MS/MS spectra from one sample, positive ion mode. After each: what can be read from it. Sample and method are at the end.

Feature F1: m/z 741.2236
	71.0498 ... 0.06 C4H7O+
	85.0289 ... 0.11 C4H5O2+
	129.0546 ... 0.05 C6H9O3+
	287.0548 ... 1.00 C15H11O6+
	433.1131 ... 0.21 C21H21O10+
Assignment: Tentatively CC1OC(Oc2c(-c3ccc(O)cc3)oc3cc(OC4OC(CO)C(O)C(O)C4OC4OC(C)C(O)C(O)C4O)cc(O)c3c2=O)C(O)C(O)C1O or a related isomer (C33H40O19, [M+H]+). Class: Flavonoids. (p = 0.53). tR 3.8 min.
Candidates for C33H40O19 [M+H]+, with the chance of each: Kaempferol-3-Glucoside-2''-Rhamnoside-7-Rhamnoside, CC1OC(Oc2cc(O)c3c(=O)c(OC4OC(CO)C(O)C(O)C4OC4OC(C)C(O)C(O)C4O)c(-c4ccc(O)cc4)oc3c2)C(O)C(O)C1O 0.16 | CC1OC(Oc2cc(O)c3c(=O)c(OC4OC(C)C(O)C(O)C4OC4OC(CO)C(O)C(O)C4O)c(-c4ccc(O)cc4)oc3c2)C(O)C(O)C1O 0.10 | CC1OC(Oc2c(-c3ccc(O)cc3)oc3cc(OC4OC(CO)C(O)C(O)C4OC4OC(C)C(O)C(O)C4O)cc(O)c3c2=O)C(O)C(O)C1O 0.09 | CC1OC(Oc2cc(O)c3c(=O)c(OC4OC(C)C(OC5OC(CO)C(O)C(O)C5O)C(O)C4O)c(-c4ccc(O)cc4)oc3c2)C(O)C(O)C1O 0.08 | other 0.57

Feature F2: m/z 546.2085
	156.0656 ... 0.17 C7H10NO3+
	180.1015 ... 0.08 C10H14NO2+
	208.0966 ... 1.00 C11H14NO3+
	313.1182 ... 0.11 C17H17N2O4+
	321.1079 ... 0.23 C15H17N2O6+
	327.1353 ... 0.10 C18H19N2O4+
	328.1058 ... 0.10
	329.1137 ... 0.27 C17H17N2O5+
	331.1282 ... 0.23 C17H19N2O5+
	345.1449 ... 0.19 C18H21N2O5+
	361.1391 ... 0.36 C18H21N2O6+ (loss of C8H11NO4)
	363.1535 ... 0.10 C18H23N2O6+ (loss of C8H9NO4)
	514.1826 ... 0.12 C25H28N3O9+ (loss of CH4O)
	528.1952 ... 0.10
Assignment: Tentative composition C26H32N3O10+. (p = 0.58). tR 3.7 min.

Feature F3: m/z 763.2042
	331.0995 ... 0.43 C12H20NaO9+
	617.1473 ... 1.00 C27H30NaO15+ (loss of C6H10O4)
	763.2046 ... 0.64 precursor
Assignment: Tentatively CC1OC(Oc2c(-c3ccc(O)cc3)oc3cc(OC4OC(CO)C(O)C(O)C4OC4OC(C)C(O)C(O)C4O)cc(O)c3c2=O)C(O)C(O)C1O or a related isomer (C33H40O19, [M+Na]+). Class: Flavonoids. (p = 0.53). tR 3.9 min.
Candidates for C33H40O19 [M+Na]+, with the chance of each: CC1OC(Oc2c(-c3ccc(O)cc3)oc3cc(OC4OC(CO)C(O)C(O)C4OC4OC(C)C(O)C(O)C4O)cc(O)c3c2=O)C(O)C(O)C1O 0.29 | Kaempferol-3-Glucoside-2''-Rhamnoside-7-Rhamnoside, CC1OC(Oc2cc(O)c3c(=O)c(OC4OC(CO)C(O)C(O)C4OC4OC(C)C(O)C(O)C4O)c(-c4ccc(O)cc4)oc3c2)C(O)C(O)C1O 0.23 | Kaempferol-3-O-robinoside-7-O-rhamnoside, CC1OC(OCC2OC(Oc3c(-c4ccc(O)cc4)oc4cc(OC5OC(C)C(O)C(O)C5O)cc(O)c4c3=O)C(O)C(O)C2O)C(O)C(O)C1O 0.19 | other 0.29

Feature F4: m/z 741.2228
	71.0498 ... 0.07 C4H7O+
	85.0289 ... 0.11 C4H5O2+
	129.0547 ... 0.05 C6H9O3+
	287.0548 ... 1.00 C15H11O6+
	433.1129 ... 0.20 C21H21O10+
Assignment: Tentatively CC1OC(Oc2c(-c3ccc(O)cc3)oc3cc(OC4OC(CO)C(O)C(O)C4OC4OC(C)C(O)C(O)C4O)cc(O)c3c2=O)C(O)C(O)C1O or a related isomer (C33H40O19, [M+H]+). Class: Flavonoids. (p = 0.53). tR 3.9 min.
Candidates for C33H40O19 [M+H]+, with the chance of each: Kaempferol-3-Glucoside-2''-Rhamnoside-7-Rhamnoside, CC1OC(Oc2cc(O)c3c(=O)c(OC4OC(CO)C(O)C(O)C4OC4OC(C)C(O)C(O)C4O)c(-c4ccc(O)cc4)oc3c2)C(O)C(O)C1O 0.16 | CC1OC(Oc2cc(O)c3c(=O)c(OC4OC(C)C(O)C(O)C4OC4OC(CO)C(O)C(O)C4O)c(-c4ccc(O)cc4)oc3c2)C(O)C(O)C1O 0.10 | CC1OC(Oc2c(-c3ccc(O)cc3)oc3cc(OC4OC(CO)C(O)C(O)C4OC4OC(C)C(O)C(O)C4O)cc(O)c3c2=O)C(O)C(O)C1O 0.09 | CC1OC(Oc2cc(O)c3c(=O)c(OC4OC(C)C(OC5OC(CO)C(O)C(O)C5O)C(O)C4O)c(-c4ccc(O)cc4)oc3c2)C(O)C(O)C1O 0.08 | other 0.57

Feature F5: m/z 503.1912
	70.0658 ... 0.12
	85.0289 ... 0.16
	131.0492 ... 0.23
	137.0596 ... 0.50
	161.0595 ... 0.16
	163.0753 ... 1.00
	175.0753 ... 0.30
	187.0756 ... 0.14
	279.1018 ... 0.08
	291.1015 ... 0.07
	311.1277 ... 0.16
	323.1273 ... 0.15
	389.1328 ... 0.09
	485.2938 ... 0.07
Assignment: Mass differences fit C6H12O6 to 323.1273. By mass alone: 85.0289 C4H5O2+, 70.0658 C4H8N+. tR 3.9 min.

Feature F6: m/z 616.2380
	137.0603 ... 0.04 C8H9O2+
	289.0847 ... 0.06 C19H13O3+
	321.1127 ... 0.15 C20H17O4+
	392.1870 ... 0.04 C24H26NO4+
	436.1752 ... 0.85 C25H26NO6+ (loss of C6H12O6)
	454.1861 ... 0.50 C25H28NO7+ (loss of C6H10O5)
	616.2383 ... 1.00 precursor
Assignment: Tentative composition C31H38NO12+. (p = 0.83). tR 3.9 min.

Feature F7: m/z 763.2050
	331.0995 ... 0.45 C12H20NaO9+
	617.1475 ... 1.00 C27H30NaO15+ (loss of C6H10O4)
	763.2049 ... 0.64 precursor
Assignment: Tentatively CC1OC(Oc2c(-c3ccc(O)cc3)oc3cc(OC4OC(CO)C(O)C(O)C4OC4OC(C)C(O)C(O)C4O)cc(O)c3c2=O)C(O)C(O)C1O or a related isomer (C33H40O19, [M+Na]+). Class: Flavonoids. (p = 0.53). tR 3.9 min.
Candidates for C33H40O19 [M+Na]+, with the chance of each: CC1OC(Oc2c(-c3ccc(O)cc3)oc3cc(OC4OC(CO)C(O)C(O)C4OC4OC(C)C(O)C(O)C4O)cc(O)c3c2=O)C(O)C(O)C1O 0.29 | Kaempferol-3-Glucoside-2''-Rhamnoside-7-Rhamnoside, CC1OC(Oc2cc(O)c3c(=O)c(OC4OC(CO)C(O)C(O)C4OC4OC(C)C(O)C(O)C4O)c(-c4ccc(O)cc4)oc3c2)C(O)C(O)C1O 0.23 | Kaempferol-3-O-robinoside-7-O-rhamnoside, CC1OC(OCC2OC(Oc3c(-c4ccc(O)cc4)oc4cc(OC5OC(C)C(O)C(O)C5O)cc(O)c4c3=O)C(O)C(O)C2O)C(O)C(O)C1O 0.19 | other 0.29

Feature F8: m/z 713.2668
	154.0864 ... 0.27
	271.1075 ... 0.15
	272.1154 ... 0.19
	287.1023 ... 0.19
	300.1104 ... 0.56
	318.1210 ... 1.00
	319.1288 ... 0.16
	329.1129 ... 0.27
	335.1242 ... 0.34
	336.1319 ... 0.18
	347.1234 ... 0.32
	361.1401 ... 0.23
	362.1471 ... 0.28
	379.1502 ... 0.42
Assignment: By mass alone: 154.0864 C8H12NO2+. tR 3.6 min.

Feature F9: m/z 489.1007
	327.0468 ... 0.99 C15H12NaO7+ (loss of C6H10O5)
	336.2398 ... 0.11
	336.2757 ... 0.18
	336.3109 ... 0.07
	378.8013 ... 0.08
	382.8228 ... 0.07
	489.1003 ... 1.00 precursor
Assignment: Tentative composition C21H22NaO12+. (p = 0.52). tR 3.7 min.

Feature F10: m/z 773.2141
	71.0497 ... 0.06 C4H7O+
	85.0289 ... 0.11 C4H5O2+
	303.0497 ... 1.00 C15H11O7+
	465.1024 ... 0.27 C21H21O12+
Assignment: C33H41O21+; most likely C33H40O21 as [M+H]+. No structure assigned. Class: Flavonoids. (p = 1.00). tR 3.5 min.
Candidates for C33H40O21 [M+H]+, with the chance of each: CC1OC(OC2C(Oc3c(-c4ccc(O)c(O)c4)oc4cc(OC5OC(CO)C(O)C(O)C5O)cc(O)c4c3=O)OC(CO)C(O)C2O)C(O)C(O)C1O 0.08 | CC1OC(OCC2OC(Oc3c(-c4ccc(O)cc4)oc4cc(O)c(OC5OC(CO)C(O)C(O)C5O)c(O)c4c3=O)C(O)C(O)C2O)C(O)C(O)C1O 0.04 | CC1OC(OCC2OC(Oc3cc(O)c4c(=O)c(OC5OC(CO)C(O)C(O)C5O)c(-c5ccc(O)c(O)c5)oc4c3)C(O)C(O)C2O)C(O)C(O)C1O 0.03 | other 0.85

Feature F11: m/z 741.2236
	71.0498 ... 0.06 C4H7O+
	85.0289 ... 0.10 C4H5O2+
	129.0547 ... 0.05 C6H9O3+
	287.0547 ... 1.00 C15H11O6+
	433.1127 ... 0.20 C21H21O10+
Assignment: Tentatively CC1OC(Oc2c(-c3ccc(O)cc3)oc3cc(OC4OC(CO)C(O)C(O)C4OC4OC(C)C(O)C(O)C4O)cc(O)c3c2=O)C(O)C(O)C1O or a related isomer (C33H40O19, [M+H]+). Class: Flavonoids. (p = 0.53). tR 3.8 min.
Candidates for C33H40O19 [M+H]+, with the chance of each: Kaempferol-3-Glucoside-2''-Rhamnoside-7-Rhamnoside, CC1OC(Oc2cc(O)c3c(=O)c(OC4OC(CO)C(O)C(O)C4OC4OC(C)C(O)C(O)C4O)c(-c4ccc(O)cc4)oc3c2)C(O)C(O)C1O 0.16 | CC1OC(Oc2cc(O)c3c(=O)c(OC4OC(C)C(O)C(O)C4OC4OC(CO)C(O)C(O)C4O)c(-c4ccc(O)cc4)oc3c2)C(O)C(O)C1O 0.10 | CC1OC(Oc2c(-c3ccc(O)cc3)oc3cc(OC4OC(CO)C(O)C(O)C4OC4OC(C)C(O)C(O)C4O)cc(O)c3c2=O)C(O)C(O)C1O 0.09 | CC1OC(Oc2cc(O)c3c(=O)c(OC4OC(C)C(OC5OC(CO)C(O)C(O)C5O)C(O)C4O)c(-c4ccc(O)cc4)oc3c2)C(O)C(O)C1O 0.08 | other 0.57

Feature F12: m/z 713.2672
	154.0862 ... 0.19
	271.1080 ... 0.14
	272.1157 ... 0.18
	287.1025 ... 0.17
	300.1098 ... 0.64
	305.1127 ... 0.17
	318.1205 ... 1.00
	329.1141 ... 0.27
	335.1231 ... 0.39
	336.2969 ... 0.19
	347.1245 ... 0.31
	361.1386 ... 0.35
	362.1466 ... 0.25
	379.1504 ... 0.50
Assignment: By mass alone: 154.0862 C8H12NO2+. tR 3.6 min.

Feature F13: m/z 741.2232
	71.0498 ... 0.06 C4H7O+
	85.0289 ... 0.11 C4H5O2+
	129.0547 ... 0.05 C6H9O3+
	287.0548 ... 1.00 C15H11O6+
	433.1128 ... 0.20 C21H21O10+
Assignment: Tentatively CC1OC(Oc2c(-c3ccc(O)cc3)oc3cc(OC4OC(CO)C(O)C(O)C4OC4OC(C)C(O)C(O)C4O)cc(O)c3c2=O)C(O)C(O)C1O or a related isomer (C33H40O19, [M+H]+). Class: Flavonoids. (p = 0.53). tR 3.9 min.
Candidates for C33H40O19 [M+H]+, with the chance of each: Kaempferol-3-Glucoside-2''-Rhamnoside-7-Rhamnoside, CC1OC(Oc2cc(O)c3c(=O)c(OC4OC(CO)C(O)C(O)C4OC4OC(C)C(O)C(O)C4O)c(-c4ccc(O)cc4)oc3c2)C(O)C(O)C1O 0.16 | CC1OC(Oc2cc(O)c3c(=O)c(OC4OC(C)C(O)C(O)C4OC4OC(CO)C(O)C(O)C4O)c(-c4ccc(O)cc4)oc3c2)C(O)C(O)C1O 0.10 | CC1OC(Oc2c(-c3ccc(O)cc3)oc3cc(OC4OC(CO)C(O)C(O)C4OC4OC(C)C(O)C(O)C4O)cc(O)c3c2=O)C(O)C(O)C1O 0.09 | CC1OC(Oc2cc(O)c3c(=O)c(OC4OC(C)C(OC5OC(CO)C(O)C(O)C5O)C(O)C4O)c(-c4ccc(O)cc4)oc3c2)C(O)C(O)C1O 0.08 | other 0.57

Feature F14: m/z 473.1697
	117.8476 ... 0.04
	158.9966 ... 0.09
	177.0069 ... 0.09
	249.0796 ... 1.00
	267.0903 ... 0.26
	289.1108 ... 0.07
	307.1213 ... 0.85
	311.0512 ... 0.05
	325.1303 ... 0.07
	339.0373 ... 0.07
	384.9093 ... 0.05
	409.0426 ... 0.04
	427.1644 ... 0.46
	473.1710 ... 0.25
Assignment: Candidate ion formulas, none certain: C19H29N4O8S+, score 0.27. Mass differences fit CH2O2 to 427.1644. tR 3.6 min.

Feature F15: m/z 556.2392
	119.0492 ... 0.19 C8H7O+
	131.0492 ... 0.23 C9H7O+
	137.0597 ... 1.00 C8H9O2+
	147.0443 ... 0.17 C9H7O2+
	151.0753 ... 0.28 C9H11O2+
	161.0595 ... 0.36 C10H9O2+
	163.0753 ... 0.91 C10H11O2+
	175.0753 ... 0.35 C11H11O2+
	179.0704 ... 0.46 C10H11O3+
	187.0754 ... 0.18 C12H11O2+
	205.0860 ... 0.17 C12H13O3+
	309.1120 ... 0.28
	311.1276 ... 0.36
	341.1392 ... 0.19
Assignment: Tentatively COc1cc(C(OC2OC(CO)C(O)C(O)C2O)C(CO)Oc2ccc(C=CCO)cc2OC)ccc1O or a related isomer (C26H34O12, [M+NH4]+). (p = 0.53). tR 3.8 min.
Candidates for C26H34O12 [M+NH4]+, with the chance of each: Citrusin A, COc1cc(C=CCO)ccc1OC(CO)C(O)c1ccc(OC2OC(CO)C(O)C(O)C2O)c(OC)c1 0.30 | COc1ccc(C(OC2OC(CO)C(O)C(O)C2O)C(CO)Oc2ccc(C=CCO)cc2OC)cc1O 0.13 | COc1cc(C(OC2OC(CO)C(O)C(O)C2O)C(CO)Oc2ccc(C=CCO)cc2OC)ccc1O 0.11 | COc1cc(C(O)C(CO)Oc2ccc(C=CCOC3OC(CO)C(O)C(O)C3O)cc2OC)ccc1O 0.07 | COc1cc(C(O)C(COC2OC(CO)C(O)C(O)C2O)Oc2ccc(C=CCO)cc2OC)ccc1O 0.07 | other 0.32

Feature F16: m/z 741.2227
	71.0498 ... 0.06 C4H7O+
	85.0289 ... 0.11 C4H5O2+
	129.0547 ... 0.05 C6H9O3+
	287.0547 ... 1.00 C15H11O6+
	433.1127 ... 0.21 C21H21O10+
Assignment: Tentatively CC1OC(Oc2c(-c3ccc(O)cc3)oc3cc(OC4OC(CO)C(O)C(O)C4OC4OC(C)C(O)C(O)C4O)cc(O)c3c2=O)C(O)C(O)C1O or a related isomer (C33H40O19, [M+H]+). Class: Flavonoids. (p = 0.53). tR 3.9 min.
Candidates for C33H40O19 [M+H]+, with the chance of each: Kaempferol-3-Glucoside-2''-Rhamnoside-7-Rhamnoside, CC1OC(Oc2cc(O)c3c(=O)c(OC4OC(CO)C(O)C(O)C4OC4OC(C)C(O)C(O)C4O)c(-c4ccc(O)cc4)oc3c2)C(O)C(O)C1O 0.16 | CC1OC(Oc2cc(O)c3c(=O)c(OC4OC(C)C(O)C(O)C4OC4OC(CO)C(O)C(O)C4O)c(-c4ccc(O)cc4)oc3c2)C(O)C(O)C1O 0.10 | CC1OC(Oc2c(-c3ccc(O)cc3)oc3cc(OC4OC(CO)C(O)C(O)C4OC4OC(C)C(O)C(O)C4O)cc(O)c3c2=O)C(O)C(O)C1O 0.09 | CC1OC(Oc2cc(O)c3c(=O)c(OC4OC(C)C(OC5OC(CO)C(O)C(O)C5O)C(O)C4O)c(-c4ccc(O)cc4)oc3c2)C(O)C(O)C1O 0.08 | other 0.57

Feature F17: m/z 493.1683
	65.0192 ... 0.01
	83.9738 ... 0.02
	85.0282 ... 0.01 C4H5O2+
	205.0470 ... 0.15 C9H10NaO4+
	217.0414 ... 0.02
	266.0768 ... 0.11 C11H15NaO6+•
	360.3464 ... 0.02
	493.1677 ... 1.00 precursor
Assignment: C22H30NaO11+; most likely C22H30O11 as [M+Na]+. No structure assigned. This scan alone may not settle the call. (p = 0.90). tR 3.6 min.
Candidates for C22H30O11 [M+Na]+, with the chance of each: COc1cc(C(O)C(CO)Oc2c(OC)cc(C(O)C(O)CO)cc2OC)cc(OC)c1O (in silico) 0.15 | other 0.85

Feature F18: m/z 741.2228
	71.0498 ... 0.06 C4H7O+
	85.0289 ... 0.11 C4H5O2+
	129.0547 ... 0.05 C6H9O3+
	287.0548 ... 1.00 C15H11O6+
	433.1129 ... 0.21 C21H21O10+
Assignment: Tentatively CC1OC(Oc2c(-c3ccc(O)cc3)oc3cc(OC4OC(CO)C(O)C(O)C4OC4OC(C)C(O)C(O)C4O)cc(O)c3c2=O)C(O)C(O)C1O or a related isomer (C33H40O19, [M+H]+). Class: Flavonoids. (p = 0.53). tR 3.9 min.
Candidates for C33H40O19 [M+H]+, with the chance of each: Kaempferol-3-Glucoside-2''-Rhamnoside-7-Rhamnoside, CC1OC(Oc2cc(O)c3c(=O)c(OC4OC(CO)C(O)C(O)C4OC4OC(C)C(O)C(O)C4O)c(-c4ccc(O)cc4)oc3c2)C(O)C(O)C1O 0.16 | CC1OC(Oc2cc(O)c3c(=O)c(OC4OC(C)C(O)C(O)C4OC4OC(CO)C(O)C(O)C4O)c(-c4ccc(O)cc4)oc3c2)C(O)C(O)C1O 0.10 | CC1OC(Oc2c(-c3ccc(O)cc3)oc3cc(OC4OC(CO)C(O)C(O)C4OC4OC(C)C(O)C(O)C4O)cc(O)c3c2=O)C(O)C(O)C1O 0.09 | CC1OC(Oc2cc(O)c3c(=O)c(OC4OC(C)C(OC5OC(CO)C(O)C(O)C5O)C(O)C4O)c(-c4ccc(O)cc4)oc3c2)C(O)C(O)C1O 0.08 | other 0.57

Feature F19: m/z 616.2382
	115.9227 ... 0.03
	137.0598 ... 0.04 C8H9O2+
	207.2419 ... 0.03
	209.0802 ... 0.04 C11H13O4+
	291.0998 ... 0.04
	321.1116 ... 0.11 C20H17O4+
	424.1770 ... 0.05 C24H26NO6+ (loss of C7H12O6)
	436.1752 ... 0.69 C25H26NO6+ (loss of C6H12O6)
	436.2310 ... 0.05
	454.1860 ... 0.39 C25H28NO7+ (loss of C6H10O5)
	549.3754 ... 0.04
	616.2384 ... 1.00 precursor
Assignment: Tentative composition C31H38NO12+. (p = 0.83). tR 3.9 min.

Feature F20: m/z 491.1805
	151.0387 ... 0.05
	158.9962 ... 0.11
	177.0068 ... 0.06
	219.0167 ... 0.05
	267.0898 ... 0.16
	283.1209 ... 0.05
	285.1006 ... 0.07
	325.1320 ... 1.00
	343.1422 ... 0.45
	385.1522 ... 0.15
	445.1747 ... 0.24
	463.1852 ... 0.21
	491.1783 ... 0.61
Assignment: Candidate ion formulas, none certain: C19H31N4O9S+, score 0.08. Mass differences fit CO to 463.1852, CH2O2 to 445.1747. tR 3.5 min.

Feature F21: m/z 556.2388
	119.0495 ... 0.14 C8H7O+
	131.0490 ... 0.20 C9H7O+
	137.0597 ... 1.00 C8H9O2+
	147.0439 ... 0.13 C9H7O2+
	151.0753 ... 0.23 C9H11O2+
	161.0597 ... 0.34 C10H9O2+
	163.0752 ... 0.70 C10H11O2+
	175.0754 ... 0.35 C11H11O2+
	179.0700 ... 0.39 C10H11O3+
	187.0750 ... 0.22 C12H11O2+
	205.0863 ... 0.13 C12H13O3+
	309.1122 ... 0.22
	311.1284 ... 0.26
	341.1392 ... 0.21
Assignment: Tentatively COc1cc(C(OC2OC(CO)C(O)C(O)C2O)C(CO)Oc2ccc(C=CCO)cc2OC)ccc1O or a related isomer (C26H34O12, [M+NH4]+). (p = 0.53). tR 3.9 min.
Candidates for C26H34O12 [M+NH4]+, with the chance of each: Citrusin A, COc1cc(C=CCO)ccc1OC(CO)C(O)c1ccc(OC2OC(CO)C(O)C(O)C2O)c(OC)c1 0.30 | COc1ccc(C(OC2OC(CO)C(O)C(O)C2O)C(CO)Oc2ccc(C=CCO)cc2OC)cc1O 0.13 | COc1cc(C(OC2OC(CO)C(O)C(O)C2O)C(CO)Oc2ccc(C=CCO)cc2OC)ccc1O 0.11 | COc1cc(C(O)C(CO)Oc2ccc(C=CCOC3OC(CO)C(O)C(O)C3O)cc2OC)ccc1O 0.07 | COc1cc(C(O)C(COC2OC(CO)C(O)C(O)C2O)Oc2ccc(C=CCO)cc2OC)ccc1O 0.07 | other 0.32

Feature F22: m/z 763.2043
	331.0998 ... 0.45 C12H20NaO9+
	411.1569 ... 0.04 C25H24NaO4+
	617.1474 ... 1.00 C27H30NaO15+ (loss of C6H10O4)
	763.2051 ... 0.65 precursor
Assignment: Tentatively CC1OC(Oc2c(-c3ccc(O)cc3)oc3cc(OC4OC(CO)C(O)C(O)C4OC4OC(C)C(O)C(O)C4O)cc(O)c3c2=O)C(O)C(O)C1O or a related isomer (C33H40O19, [M+Na]+). Class: Flavonoids. (p = 0.53). tR 3.9 min.
Candidates for C33H40O19 [M+Na]+, with the chance of each: CC1OC(Oc2c(-c3ccc(O)cc3)oc3cc(OC4OC(CO)C(O)C(O)C4OC4OC(C)C(O)C(O)C4O)cc(O)c3c2=O)C(O)C(O)C1O 0.29 | Kaempferol-3-Glucoside-2''-Rhamnoside-7-Rhamnoside, CC1OC(Oc2cc(O)c3c(=O)c(OC4OC(CO)C(O)C(O)C4OC4OC(C)C(O)C(O)C4O)c(-c4ccc(O)cc4)oc3c2)C(O)C(O)C1O 0.23 | Kaempferol-3-O-robinoside-7-O-rhamnoside, CC1OC(OCC2OC(Oc3c(-c4ccc(O)cc4)oc4cc(OC5OC(C)C(O)C(O)C5O)cc(O)c4c3=O)C(O)C(O)C2O)C(O)C(O)C1O 0.19 | other 0.29

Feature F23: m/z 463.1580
	94.9621 ... 0.01
	150.8555 ... 0.01
	164.0710 ... 0.02
	205.0469 ... 0.14 C9H10NaO4+
	266.0763 ... 0.13 C11H15NaO6+•
	267.0829 ... 0.02 C11H16NaO6+ (loss of C10H12O4)
	272.9006 ... 0.02
	301.0708 ... 0.03
	463.1574 ... 1.00 precursor
Assignment: C21H28NaO10+; most likely C21H28O10 as [M+Na]+. No structure assigned. (p = 0.81). tR 3.6 min.
Candidates for C21H28O10 [M+Na]+, with the chance of each: COc1cc(C(O)C(CO)Oc2c(OC)cc(C(O)C(O)CO)cc2OC)ccc1O 0.49 | other 0.51

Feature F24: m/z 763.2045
	331.0998 ... 0.44 C12H20NaO9+
	617.1472 ... 1.00 C27H30NaO15+ (loss of C6H10O4)
	763.2048 ... 0.70 precursor
Assignment: Tentatively CC1OC(Oc2c(-c3ccc(O)cc3)oc3cc(OC4OC(CO)C(O)C(O)C4OC4OC(C)C(O)C(O)C4O)cc(O)c3c2=O)C(O)C(O)C1O or a related isomer (C33H40O19, [M+Na]+). Class: Flavonoids. (p = 0.53). tR 3.9 min.
Candidates for C33H40O19 [M+Na]+, with the chance of each: CC1OC(Oc2c(-c3ccc(O)cc3)oc3cc(OC4OC(CO)C(O)C(O)C4OC4OC(C)C(O)C(O)C4O)cc(O)c3c2=O)C(O)C(O)C1O 0.29 | Kaempferol-3-Glucoside-2''-Rhamnoside-7-Rhamnoside, CC1OC(Oc2cc(O)c3c(=O)c(OC4OC(CO)C(O)C(O)C4OC4OC(C)C(O)C(O)C4O)c(-c4ccc(O)cc4)oc3c2)C(O)C(O)C1O 0.23 | Kaempferol-3-O-robinoside-7-O-rhamnoside, CC1OC(OCC2OC(Oc3c(-c4ccc(O)cc4)oc4cc(OC5OC(C)C(O)C(O)C5O)cc(O)c4c3=O)C(O)C(O)C2O)C(O)C(O)C1O 0.19 | other 0.29

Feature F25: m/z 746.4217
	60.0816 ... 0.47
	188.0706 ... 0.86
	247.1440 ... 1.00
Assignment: Candidate ion formulas, none certain: C39H60N3O11+, score 0.10. By mass alone: 60.0816 C3H10N+. tR 3.8 min.

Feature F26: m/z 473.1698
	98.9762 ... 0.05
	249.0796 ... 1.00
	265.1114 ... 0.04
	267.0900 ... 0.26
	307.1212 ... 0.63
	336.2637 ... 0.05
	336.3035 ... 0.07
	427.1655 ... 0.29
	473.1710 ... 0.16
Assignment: Candidate ion formulas, none certain: C19H29N4O8S+, score 0.22. Mass differences fit CH2O2 to 427.1655. tR 3.6 min.

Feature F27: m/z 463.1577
	205.0471 ... 0.18 C9H10NaO4+
	266.0759 ... 0.11 C11H15NaO6+•
	267.0846 ... 0.02 C11H16NaO6+ (loss of C10H12O4)
	275.9893 ... 0.01
	301.0707 ... 0.02
	415.1355 ... 0.01 C20H24NaO8+ (loss of CH4O2)
	433.1461 ... 0.01 C20H26NaO9+ (loss of CH2O)
	463.1577 ... 1.00 precursor
Assignment: [M+Na]+ of C21H28O10; best candidate, uncertain: COc1cc(C(O)C(CO)Oc2c(OC)cc(C(O)C(O)CO)cc2OC)ccc1O. (p = 0.60). tR 3.6 min.
Candidates for C21H28O10 [M+Na]+, with the chance of each: COc1cc(C(O)C(CO)Oc2c(OC)cc(C(O)C(O)CO)cc2OC)ccc1O 0.60 | other 0.40

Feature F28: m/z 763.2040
	331.0996 ... 0.40 C12H20NaO9+
	375.1261 ... 0.07 C14H24NaO10+
	617.1475 ... 1.00 C27H30NaO15+ (loss of C6H10O4)
	763.2052 ... 0.67 precursor
Assignment: Tentatively CC1OC(Oc2c(-c3ccc(O)cc3)oc3cc(OC4OC(CO)C(O)C(O)C4OC4OC(C)C(O)C(O)C4O)cc(O)c3c2=O)C(O)C(O)C1O or a related isomer (C33H40O19, [M+Na]+). Class: Flavonoids. (p = 0.52). tR 3.9 min.
Candidates for C33H40O19 [M+Na]+, with the chance of each: CC1OC(Oc2c(-c3ccc(O)cc3)oc3cc(OC4OC(CO)C(O)C(O)C4OC4OC(C)C(O)C(O)C4O)cc(O)c3c2=O)C(O)C(O)C1O 0.29 | Kaempferol-3-Glucoside-2''-Rhamnoside-7-Rhamnoside, CC1OC(Oc2cc(O)c3c(=O)c(OC4OC(CO)C(O)C(O)C4OC4OC(C)C(O)C(O)C4O)c(-c4ccc(O)cc4)oc3c2)C(O)C(O)C1O 0.23 | Kaempferol-3-O-robinoside-7-O-rhamnoside, CC1OC(OCC2OC(Oc3c(-c4ccc(O)cc4)oc4cc(OC5OC(C)C(O)C(O)C5O)cc(O)c4c3=O)C(O)C(O)C2O)C(O)C(O)C1O 0.19 | other 0.29

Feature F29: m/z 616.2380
	137.0597 ... 0.04 C8H9O2+
	209.0808 ... 0.05 C11H13O4+
	289.0851 ... 0.05 C19H13O3+
	321.1125 ... 0.14 C20H17O4+
	323.1251 ... 0.05
	392.1832 ... 0.04
	424.1777 ... 0.04
	436.1751 ... 0.84 C25H26NO6+ (loss of C6H12O6)
	454.1855 ... 0.57 C25H28NO7+ (loss of C6H10O5)
	616.2383 ... 1.00 precursor
Assignment: Tentative composition C31H38NO12+. (p = 0.83). tR 4.0 min.

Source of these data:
Species: Pueraria montana
Instrument: Orbitrap Fusion
Setting: botanical garden, adult live plants
Dataset: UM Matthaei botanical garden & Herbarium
Tags: Plant peptides
Repository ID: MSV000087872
